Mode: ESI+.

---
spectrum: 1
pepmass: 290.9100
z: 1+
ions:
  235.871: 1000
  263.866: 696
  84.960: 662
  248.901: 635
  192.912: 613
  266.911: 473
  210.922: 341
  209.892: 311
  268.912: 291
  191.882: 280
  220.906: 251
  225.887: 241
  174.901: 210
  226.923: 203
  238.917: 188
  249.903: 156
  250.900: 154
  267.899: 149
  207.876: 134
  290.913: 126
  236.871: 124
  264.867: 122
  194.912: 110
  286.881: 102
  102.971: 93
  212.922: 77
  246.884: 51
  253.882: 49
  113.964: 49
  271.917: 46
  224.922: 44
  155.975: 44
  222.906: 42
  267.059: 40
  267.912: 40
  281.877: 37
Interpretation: Likely inorganic or metal-containing ion. Estimated probability 0.80. tR 8.3 min.

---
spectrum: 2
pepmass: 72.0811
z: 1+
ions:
  72.081: 1000  # C4H10N+ precursor
  55.055: 484  # C4H7+
  57.058: 164
  56.058: 26
  56.050: 20  # C3H6N+
Interpretation: C4H10N+; most likely C4H9N as [M+H]+. No structure assigned. Estimated probability 0.87. tR 8.1 min.

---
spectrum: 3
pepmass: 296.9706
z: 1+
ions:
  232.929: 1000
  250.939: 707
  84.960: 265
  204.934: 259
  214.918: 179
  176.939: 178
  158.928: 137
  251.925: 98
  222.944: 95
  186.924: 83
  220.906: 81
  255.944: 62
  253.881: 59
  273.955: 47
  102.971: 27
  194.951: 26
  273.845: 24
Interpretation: Likely inorganic or metal-containing ion. Estimated probability 0.80. tR 8.9 min.

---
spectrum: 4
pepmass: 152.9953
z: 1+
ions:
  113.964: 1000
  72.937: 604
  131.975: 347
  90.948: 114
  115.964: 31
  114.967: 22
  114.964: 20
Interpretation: Likely inorganic or metal-containing ion. Estimated probability 0.80. tR 8.2 min.

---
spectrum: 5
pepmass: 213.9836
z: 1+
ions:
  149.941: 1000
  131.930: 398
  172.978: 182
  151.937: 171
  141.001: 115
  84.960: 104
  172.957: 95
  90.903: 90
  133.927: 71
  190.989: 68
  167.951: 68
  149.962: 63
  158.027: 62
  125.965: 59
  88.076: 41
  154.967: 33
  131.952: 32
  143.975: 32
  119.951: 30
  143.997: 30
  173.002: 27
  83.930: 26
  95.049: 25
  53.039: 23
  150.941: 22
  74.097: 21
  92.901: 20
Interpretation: Likely inorganic or metal-containing ion. Estimated probability 0.80. tR 8.9 min.

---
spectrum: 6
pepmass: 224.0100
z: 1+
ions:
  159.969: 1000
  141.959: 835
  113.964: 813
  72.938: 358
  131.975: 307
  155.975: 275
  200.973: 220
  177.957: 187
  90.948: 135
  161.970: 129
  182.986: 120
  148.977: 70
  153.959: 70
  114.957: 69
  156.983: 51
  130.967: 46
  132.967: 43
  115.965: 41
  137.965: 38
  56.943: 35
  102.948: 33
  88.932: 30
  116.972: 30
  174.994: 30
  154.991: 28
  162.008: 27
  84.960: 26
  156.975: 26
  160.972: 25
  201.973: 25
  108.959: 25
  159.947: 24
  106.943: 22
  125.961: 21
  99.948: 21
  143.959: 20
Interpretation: Likely inorganic or metal-containing ion. Estimated probability 0.80. tR 8.7 min.

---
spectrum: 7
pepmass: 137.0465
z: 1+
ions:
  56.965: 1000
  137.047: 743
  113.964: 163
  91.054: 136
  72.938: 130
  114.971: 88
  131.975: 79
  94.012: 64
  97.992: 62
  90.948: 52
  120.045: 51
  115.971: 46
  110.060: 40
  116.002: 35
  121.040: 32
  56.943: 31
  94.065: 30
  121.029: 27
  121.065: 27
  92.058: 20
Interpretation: Ion formula probably C5H5N4O+. This spectrum alone may not be enough to confirm it. Some main peaks are unassigned, so the spectrum may be mixed. tR 8.8 min.

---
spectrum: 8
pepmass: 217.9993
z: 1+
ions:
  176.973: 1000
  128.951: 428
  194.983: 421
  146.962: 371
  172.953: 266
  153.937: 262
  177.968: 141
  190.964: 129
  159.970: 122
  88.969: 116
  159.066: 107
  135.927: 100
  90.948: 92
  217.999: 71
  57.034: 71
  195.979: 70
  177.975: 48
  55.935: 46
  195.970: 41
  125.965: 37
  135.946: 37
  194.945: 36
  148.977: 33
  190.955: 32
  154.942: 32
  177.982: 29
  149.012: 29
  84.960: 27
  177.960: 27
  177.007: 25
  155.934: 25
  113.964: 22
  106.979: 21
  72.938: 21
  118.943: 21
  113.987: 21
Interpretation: Likely inorganic or metal-containing ion. Estimated probability 0.80. tR 8.8 min.

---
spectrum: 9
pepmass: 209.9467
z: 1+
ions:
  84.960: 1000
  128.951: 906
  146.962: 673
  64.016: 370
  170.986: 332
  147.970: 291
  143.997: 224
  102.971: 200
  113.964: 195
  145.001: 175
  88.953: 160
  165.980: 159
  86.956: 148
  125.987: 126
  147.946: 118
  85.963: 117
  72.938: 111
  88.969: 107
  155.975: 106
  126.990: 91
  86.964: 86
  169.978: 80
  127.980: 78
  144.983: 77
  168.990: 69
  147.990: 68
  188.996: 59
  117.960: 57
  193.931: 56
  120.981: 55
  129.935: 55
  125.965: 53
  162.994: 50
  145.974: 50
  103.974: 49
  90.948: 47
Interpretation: Likely inorganic or metal-containing ion. Estimated probability 0.80. tR 8.1 min.

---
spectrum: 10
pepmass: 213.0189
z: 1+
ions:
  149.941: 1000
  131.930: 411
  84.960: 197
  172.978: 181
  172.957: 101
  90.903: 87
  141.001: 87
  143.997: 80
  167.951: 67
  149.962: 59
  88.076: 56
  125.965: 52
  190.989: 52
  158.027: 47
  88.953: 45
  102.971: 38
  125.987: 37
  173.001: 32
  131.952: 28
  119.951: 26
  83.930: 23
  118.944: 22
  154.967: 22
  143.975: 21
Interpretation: Likely inorganic or metal-containing ion. Estimated probability 0.80. tR 8.8 min.

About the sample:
Species: Mus musculus
Acquired on: Q Exactive
Study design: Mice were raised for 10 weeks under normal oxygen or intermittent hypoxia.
Material: pulmonary artery
Study: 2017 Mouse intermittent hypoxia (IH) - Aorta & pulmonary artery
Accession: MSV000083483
